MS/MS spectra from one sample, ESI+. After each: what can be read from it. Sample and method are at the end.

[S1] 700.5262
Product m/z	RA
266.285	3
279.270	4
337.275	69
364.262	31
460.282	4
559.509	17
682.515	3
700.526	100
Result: Tentatively the lipid PE O-34:3 (C39H74NO7P, [M+H]+). Observed at 407 s.
Peaks: 279.270 C19H35O+; 337.275 C21H37O3+; 460.282 C23H43NO6P+; 559.509 C37H67O3+ loss of C2H8NO4P; 700.526 C39H75NO7P+ precursor

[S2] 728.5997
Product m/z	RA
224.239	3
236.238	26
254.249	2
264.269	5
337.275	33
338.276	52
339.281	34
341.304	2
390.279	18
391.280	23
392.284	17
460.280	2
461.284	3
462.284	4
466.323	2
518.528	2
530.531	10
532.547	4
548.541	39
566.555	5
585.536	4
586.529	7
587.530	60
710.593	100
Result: Likely formula C42H81NO8 ([M+H]+, ion C42H82NO8+). Observed at 410 s.
Peaks: 236.238 C16H30N+; 264.269 C18H34N+; 337.275 C21H37O3+; 390.279 C27H36NO+; 530.531 C36H68NO+ loss of C6H14O7; 532.547 C36H70NO+ loss of C6H12O7; 548.541 C36H70NO2+ loss of C6H12O6; 710.593 C42H80NO7+ loss of H2O

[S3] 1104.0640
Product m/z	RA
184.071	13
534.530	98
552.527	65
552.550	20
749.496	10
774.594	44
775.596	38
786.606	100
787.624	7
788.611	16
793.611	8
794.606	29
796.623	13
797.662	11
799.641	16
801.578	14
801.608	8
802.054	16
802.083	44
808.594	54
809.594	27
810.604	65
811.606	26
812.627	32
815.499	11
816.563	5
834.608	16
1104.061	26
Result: Ion formula probably C70H139N2O6+. This scan alone may not settle the call. Some main peaks are unassigned, so the spectrum may be mixed. Observed at 432 s.

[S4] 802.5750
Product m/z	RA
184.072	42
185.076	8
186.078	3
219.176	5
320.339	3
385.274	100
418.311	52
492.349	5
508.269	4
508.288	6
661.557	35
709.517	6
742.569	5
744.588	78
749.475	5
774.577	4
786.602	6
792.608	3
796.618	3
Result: Ion formula probably C47H81NO7P+. Observed at 436 s.
Peaks: 184.072 C9H12O4+•; 219.176 C15H23O+; 492.349 C32H46NO3+; 661.557 C45H73O3+ loss of C2H8NO4P; 709.517 C41H74O7P+ loss of C6H7N

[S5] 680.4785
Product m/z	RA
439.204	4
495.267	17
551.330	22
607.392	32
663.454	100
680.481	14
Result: Likely Tris(2,4-di-tert-butylphenyl)phosphate, CC(C)(C)c1ccc(OP(=O)(Oc2ccc(C(C)(C)C)cc2C(C)(C)C)Oc2ccc(C(C)(C)C)cc2C(C)(C)C)c(C(C)(C)C)c1 or a close isomer (C42H63O4P, [M+NH4]+). Likely class: Organic phosphoric acids and derivatives. Observed at 456 s.
Peaks: 495.267 C30H40O4P+ loss of C12H27N; 551.330 C34H48O4P+ loss of C8H19N; 607.392 C38H56O4P+ loss of C4H11N; 663.454 C42H64O4P+ loss of NH3; 680.481 C42H67NO4P+ precursor
Structure candidates for C42H63O4P [M+NH4]+, most likely first: 0.49 Tris(2,4-di-tert-butylphenyl)phosphate, CC(C)(C)c1ccc(OP(=O)(Oc2ccc(C(C)(C)C)cc2C(C)(C)C)Oc2ccc(C(C)(C)C)cc2C(C)(C)C)c(C(C)(C)C)c1; 0.04 tris(3,5-ditert-butylphenyl) phosphate, CC(C)(C)c1cc(OP(=O)(Oc2cc(C(C)(C)C)cc(C(C)(C)C)c2)Oc2cc(C(C)(C)C)cc(C(C)(C)C)c2)cc(C(C)(C)C)c1; 0.47 none of these

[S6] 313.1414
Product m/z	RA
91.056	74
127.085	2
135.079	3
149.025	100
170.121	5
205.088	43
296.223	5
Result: Ion formula probably C19H21O4+. This scan alone may not settle the call. Some main peaks are unassigned, so the spectrum may be mixed. Observed at 460 s.

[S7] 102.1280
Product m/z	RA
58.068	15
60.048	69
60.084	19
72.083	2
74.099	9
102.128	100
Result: Ion formula probably C6H16N+. Some main peaks are unassigned, so the spectrum may be mixed. Observed at 466 s.

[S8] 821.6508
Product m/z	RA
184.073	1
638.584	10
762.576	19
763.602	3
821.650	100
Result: Probably SM 41:2;O2, C46H91N2O6P, as [M+Na]+. Observed at 469 s.
Peaks: 638.584 C41H77NNaO2+ loss of C5H14NO4P; 762.576 C43H82NNaO6P+ loss of C3H9N; 763.602 C44H85NaO6P+ loss of C2H6N2; 821.650 C46H91N2NaO6P+ precursor

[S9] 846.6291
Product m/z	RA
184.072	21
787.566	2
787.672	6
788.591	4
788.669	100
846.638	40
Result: Ion formula probably C48H90NNaO7P+. Another ion of the same compound would help confirm this. Some main peaks are unassigned, so the spectrum may be mixed. Observed at 474 s.

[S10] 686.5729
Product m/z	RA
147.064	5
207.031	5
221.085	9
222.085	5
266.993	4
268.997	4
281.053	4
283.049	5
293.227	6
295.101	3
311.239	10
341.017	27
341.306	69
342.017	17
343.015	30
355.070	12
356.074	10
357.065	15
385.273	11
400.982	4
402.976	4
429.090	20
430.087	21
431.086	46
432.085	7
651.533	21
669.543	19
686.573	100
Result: Ion formula C43H76NO5+; adduct and structure open. Observed at 479 s.

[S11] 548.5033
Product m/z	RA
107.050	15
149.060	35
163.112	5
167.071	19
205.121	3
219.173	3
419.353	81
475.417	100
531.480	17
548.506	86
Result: Likely Irganox 1076, CCCCCCCCCCCCCCCCCCOC(=O)CCc1cc(C(C)(C)C)c(O)c(C(C)(C)C)c1 or a close isomer (C35H62O3, [M+NH4]+). Likely class: Fatty Acyls. Observed at 489 s.
Peaks: 107.050 C7H7O+; 149.060 C9H9O2+; 163.112 C11H15O+; 167.071 C9H11O3+; 419.353 C27H47O3+ loss of C8H19N; 475.417 C31H55O3+ loss of C4H11N; 531.480 C35H63O3+ loss of NH3; 548.506 C35H66NO3+ precursor
Structure candidates for C35H62O3 [M+NH4]+, most likely first: 0.39 Irganox 1076, CCCCCCCCCCCCCCCCCCOC(=O)CCc1cc(C(C)(C)C)c(O)c(C(C)(C)C)c1; 0.03 octadecyl 3-(2,3-ditert-butyl-4-hydroxyphenyl)propanoate, CCCCCCCCCCCCCCCCCCOC(=O)CCc1ccc(O)c(C(C)(C)C)c1C(C)(C)C; 0.58 none of these

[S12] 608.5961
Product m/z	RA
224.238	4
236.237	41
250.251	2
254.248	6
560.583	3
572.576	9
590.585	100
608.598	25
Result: Tentatively the lipid Cer 39:1;O2 (C39H77NO3, [M+H]+). Observed at 496 s.
Peaks: 224.238 C15H30N+; 236.237 C16H30N+; 254.248 C16H32NO+; 572.576 C39H74NO+ loss of 2 H2O; 590.585 C39H76NO2+ loss of H2O; 608.598 C39H78NO3+ precursor

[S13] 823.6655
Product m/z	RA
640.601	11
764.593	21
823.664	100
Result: Lipid SM 41:1;O2 (C46H93N2O6P, [M+Na]+); chains and positions are not fixed. Observed at 497 s.
Peaks: 764.593 C43H84NNaO6P+ loss of C3H9N; 823.664 C46H93N2NaO6P+ precursor

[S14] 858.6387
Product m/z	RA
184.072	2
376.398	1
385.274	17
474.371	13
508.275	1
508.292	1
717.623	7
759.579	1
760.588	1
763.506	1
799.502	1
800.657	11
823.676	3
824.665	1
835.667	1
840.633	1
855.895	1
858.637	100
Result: Ion formula probably C51H89NO7P+. Observed at 497 s.
Peaks: 474.371 C26H53NO4P+; 717.623 C49H81O3+ loss of C2H8NO4P; 840.633 C51H87NO6P+ loss of H2O; 858.637 C51H89NO7P+ precursor

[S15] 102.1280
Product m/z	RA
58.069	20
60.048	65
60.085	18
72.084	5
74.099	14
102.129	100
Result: Ion formula probably C6H16N+. Some main peaks are unassigned, so the spectrum may be mixed. Observed at 503 s.

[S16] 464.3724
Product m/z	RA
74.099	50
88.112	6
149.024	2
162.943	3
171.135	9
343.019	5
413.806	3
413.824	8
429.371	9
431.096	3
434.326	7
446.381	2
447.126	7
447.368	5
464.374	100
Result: Ion formula probably C28H50NO4+. This scan alone may not settle the call. Observed at 504 s.

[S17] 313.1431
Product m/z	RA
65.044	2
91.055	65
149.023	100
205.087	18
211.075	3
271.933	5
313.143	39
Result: Likely Benzyl butyl phthalate, CCCCOC(=O)c1ccccc1C(=O)OCc1ccccc1 or a close isomer (C19H20O4, [M+H]+). Observed at 506 s.
Peaks: 91.055 C7H7+; 149.023 C8H5O3+ loss of C11H16O; 205.087 C12H13O3+ loss of C7H8O; 313.143 C19H21O4+ precursor
Structure candidates for C19H20O4 [M+H]+, most likely first: 0.45 Benzyl butyl phthalate, CCCCOC(=O)c1ccccc1C(=O)OCc1ccccc1; 0.55 none of these

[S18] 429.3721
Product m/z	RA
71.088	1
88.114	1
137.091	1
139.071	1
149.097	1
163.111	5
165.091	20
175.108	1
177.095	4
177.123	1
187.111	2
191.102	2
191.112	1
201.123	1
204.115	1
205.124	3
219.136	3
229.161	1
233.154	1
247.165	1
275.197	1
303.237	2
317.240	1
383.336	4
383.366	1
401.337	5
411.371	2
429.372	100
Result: Ion formula C29H49O2+; adduct and structure open. Observed at 506 s.

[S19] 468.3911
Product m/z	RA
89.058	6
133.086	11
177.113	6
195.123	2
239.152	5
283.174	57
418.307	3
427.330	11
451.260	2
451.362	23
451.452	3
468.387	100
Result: Tentatively Hexaethylene glycol monododecyl ether, CCCCCCCCCCCCOCCOCCOCCOCCOCCOCCO or a related isomer (C24H50O7, [M+NH4]+). Observed at 506 s.
Peaks: 195.123 C8H19O5+; 283.174 C12H27O7+ loss of C12H27N; 451.362 C24H51O7+ loss of NH3; 468.387 C24H54NO7+ precursor
Structure candidates for C24H50O7 [M+NH4]+, most likely first: 0.27 Hexaethylene glycol monododecyl ether, CCCCCCCCCCCCOCCOCCOCCOCCOCCOCCO; 0.04 CCCCCCCCCCC(C)OCCOCCOCCOCCOCCOCCO (in silico); 0.03 CCCCCCCC(CCCC)OCCOCCOCCOCCOCCOCCO; 0.66 none of these

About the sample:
Species: Homo sapiens
This injection: method: positive mode; material: postmortem serum; clinical group: Sudden Infant Death Syndrome
Dataset: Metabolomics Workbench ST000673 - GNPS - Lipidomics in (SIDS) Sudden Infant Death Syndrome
Tags: Metabolomics Workbench, ST000673, MS analysis
MassIVE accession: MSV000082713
